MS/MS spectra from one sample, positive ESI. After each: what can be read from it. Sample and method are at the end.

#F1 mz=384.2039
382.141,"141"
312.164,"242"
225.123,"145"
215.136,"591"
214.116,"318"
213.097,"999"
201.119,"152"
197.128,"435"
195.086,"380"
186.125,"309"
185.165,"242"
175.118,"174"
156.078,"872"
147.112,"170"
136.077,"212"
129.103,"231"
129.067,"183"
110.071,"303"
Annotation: Small ions: 136.077 C8H10NO+, 129.103 C6H13N2O+, 110.071 C5H8N3+. tR 174 s.

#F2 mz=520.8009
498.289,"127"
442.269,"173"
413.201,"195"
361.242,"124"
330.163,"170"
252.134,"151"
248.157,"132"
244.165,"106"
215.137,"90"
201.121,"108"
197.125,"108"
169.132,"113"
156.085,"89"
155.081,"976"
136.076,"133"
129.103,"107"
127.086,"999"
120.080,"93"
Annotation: Small ions: 129.103 C6H13N2O+, 120.080 C8H10N+. tR 203 s.

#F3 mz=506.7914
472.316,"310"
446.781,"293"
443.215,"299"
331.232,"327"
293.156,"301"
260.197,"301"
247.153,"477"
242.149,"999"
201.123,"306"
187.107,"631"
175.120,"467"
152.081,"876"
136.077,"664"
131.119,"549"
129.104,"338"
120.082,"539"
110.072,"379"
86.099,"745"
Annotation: Small ions: 152.081 C7H10N3O+, 136.077 C8H10NO+, 131.119 C6H15N2O+. tR 202 s.

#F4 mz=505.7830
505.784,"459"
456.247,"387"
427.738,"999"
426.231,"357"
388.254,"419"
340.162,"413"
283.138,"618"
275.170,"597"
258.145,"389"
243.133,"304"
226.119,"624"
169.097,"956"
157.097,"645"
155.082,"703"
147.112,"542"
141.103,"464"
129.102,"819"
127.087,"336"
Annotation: Small ions: 147.112 C6H15N2O2+, 141.103 C7H13N2O+. tR 168 s.

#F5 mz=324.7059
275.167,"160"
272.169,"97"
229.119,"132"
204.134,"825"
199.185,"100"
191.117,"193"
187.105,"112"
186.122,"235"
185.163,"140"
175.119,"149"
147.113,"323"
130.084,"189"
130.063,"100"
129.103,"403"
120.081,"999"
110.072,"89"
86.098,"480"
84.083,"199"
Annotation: Small ions: 120.081 C8H10N+. tR 196 s.

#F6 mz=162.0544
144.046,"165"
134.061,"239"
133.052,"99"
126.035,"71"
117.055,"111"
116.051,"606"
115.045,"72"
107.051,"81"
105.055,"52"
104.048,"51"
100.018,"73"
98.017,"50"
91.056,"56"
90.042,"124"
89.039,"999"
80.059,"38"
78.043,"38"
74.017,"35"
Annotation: C9H8NO2+; most likely C9H7NO2 as [M+H]+. No structure assigned. Class: Quinolines and derivatives. This scan alone may not settle the call. Confidence 0.87. tR 172 s.
Candidates for C9H7NO2 [M+H]+, with the chance of each: 2,8-Quinolinediol, O=c1ccc2cccc(O)c2[nH]1, p=11%; quinoline-2,6-diol, Oc1ccc2nc(O)ccc2c1, p=4%; Quinoline-4,8-diol, Oc1ccnc2c(O)cccc12, p=3%; other, p=82%
Fragment ions: 134.061 C8H8NO+ (loss of CO); 116.051 C8H6N+ (loss of CH2O2); 89.039 C7H5+ (loss of C2H3NO2)

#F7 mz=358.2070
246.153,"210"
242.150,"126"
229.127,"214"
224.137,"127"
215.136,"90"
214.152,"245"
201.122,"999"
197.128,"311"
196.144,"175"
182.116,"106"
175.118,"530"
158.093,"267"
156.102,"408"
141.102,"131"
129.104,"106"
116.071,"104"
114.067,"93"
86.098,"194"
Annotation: Small ions: 116.071 C5H10NO2+. tR 180 s.

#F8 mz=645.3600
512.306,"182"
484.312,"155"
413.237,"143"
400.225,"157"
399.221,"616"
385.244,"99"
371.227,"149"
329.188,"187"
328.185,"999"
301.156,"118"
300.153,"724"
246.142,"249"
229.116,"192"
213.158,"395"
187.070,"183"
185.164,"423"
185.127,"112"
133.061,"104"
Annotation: No annotation. tR 195 s.

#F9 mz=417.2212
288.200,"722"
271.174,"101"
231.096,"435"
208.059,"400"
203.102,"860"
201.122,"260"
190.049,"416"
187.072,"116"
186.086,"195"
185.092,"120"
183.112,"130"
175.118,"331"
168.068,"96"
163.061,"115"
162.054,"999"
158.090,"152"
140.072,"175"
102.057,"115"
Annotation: Small ions: 140.072 C7H10NO2+. tR 173 s.

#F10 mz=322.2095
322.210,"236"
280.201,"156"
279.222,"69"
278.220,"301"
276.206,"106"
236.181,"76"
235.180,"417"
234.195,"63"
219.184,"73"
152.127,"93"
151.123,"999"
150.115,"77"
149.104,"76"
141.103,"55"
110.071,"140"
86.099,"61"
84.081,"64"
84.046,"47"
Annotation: Mass differences fit C2H2O to 280.201, CH2O2 to 276.206. Small ions: 151.123 C9H15N2+, 141.103 C7H13N2O+, 110.071 C5H8N3+, 84.081 C5H10N+. tR 166 s.

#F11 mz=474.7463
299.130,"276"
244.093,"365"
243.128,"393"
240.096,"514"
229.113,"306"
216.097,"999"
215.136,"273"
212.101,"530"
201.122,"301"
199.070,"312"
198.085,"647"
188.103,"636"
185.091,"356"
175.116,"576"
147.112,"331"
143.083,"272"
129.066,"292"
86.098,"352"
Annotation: Small ions: 129.066 C5H9N2O2+. tR 182 s.

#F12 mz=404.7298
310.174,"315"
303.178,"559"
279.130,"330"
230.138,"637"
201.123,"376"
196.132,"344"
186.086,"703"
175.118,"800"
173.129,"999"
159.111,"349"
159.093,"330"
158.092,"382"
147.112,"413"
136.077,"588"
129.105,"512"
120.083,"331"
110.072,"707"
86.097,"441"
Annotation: Small ions: 158.092 C6H12N3O2+, 136.077 C8H10NO+, 86.097 C5H12N+. tR 178 s.

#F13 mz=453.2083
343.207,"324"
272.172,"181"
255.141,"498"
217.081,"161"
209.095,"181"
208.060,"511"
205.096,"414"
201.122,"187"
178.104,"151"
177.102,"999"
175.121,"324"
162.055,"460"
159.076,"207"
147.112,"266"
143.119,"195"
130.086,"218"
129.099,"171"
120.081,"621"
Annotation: Small ions: 143.119 C7H15N2O+, 120.081 C8H10N+. tR 169 s.

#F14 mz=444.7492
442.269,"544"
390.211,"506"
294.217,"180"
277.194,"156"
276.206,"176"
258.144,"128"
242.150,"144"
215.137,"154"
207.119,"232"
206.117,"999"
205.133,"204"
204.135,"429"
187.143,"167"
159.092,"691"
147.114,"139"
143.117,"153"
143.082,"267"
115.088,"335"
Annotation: Small ions: 159.092 C10H11N2+, 147.114 C6H15N2O2+, 143.082 C6H11N2O2+, 115.088 C5H11N2O+. tR 207 s.

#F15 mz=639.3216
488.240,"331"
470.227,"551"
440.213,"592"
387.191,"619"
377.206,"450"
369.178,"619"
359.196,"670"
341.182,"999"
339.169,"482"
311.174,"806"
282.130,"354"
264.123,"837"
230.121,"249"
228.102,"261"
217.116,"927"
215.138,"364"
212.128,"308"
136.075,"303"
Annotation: C30H47N4O11+; most likely C30H46N4O11 as [M+H]+. No structure assigned. Confidence 0.90. tR 198 s.
Candidates for C30H46N4O11 [M+H]+, with the chance of each: CC(C)CC(NC(=O)C(Cc1ccccc1)NCC(=O)C(O)C(O)C(O)CO)C(=O)NC(C(=O)N1CCCC1C(=O)O)C(C)O (in silico), p=15%; other, p=85%
Fragment ions: 488.240 C25H34N3O7+; 470.227 C22H34N2O9+•; 440.213 C18H34NO11+; 387.191 C21H27N2O5+; 377.206 C20H29N2O5+; 359.196 C20H27N2O4+; 339.169 C17H25NO6+•; 311.174 C16H25NO5+•; 282.130 C9H20N3O7+; 264.123 C14H18NO4+; 228.102 C14H14NO2+; 212.128 C11H18NO3+; 136.075 C6H8N4+•

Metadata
Sample origin: Mus musculus
Acquired on: maXis 4G
Sample metadata: treatment: vehicle; extract: methanol-water (7:3); material: caecum
Project: Bile acids gavage experiment
Accession: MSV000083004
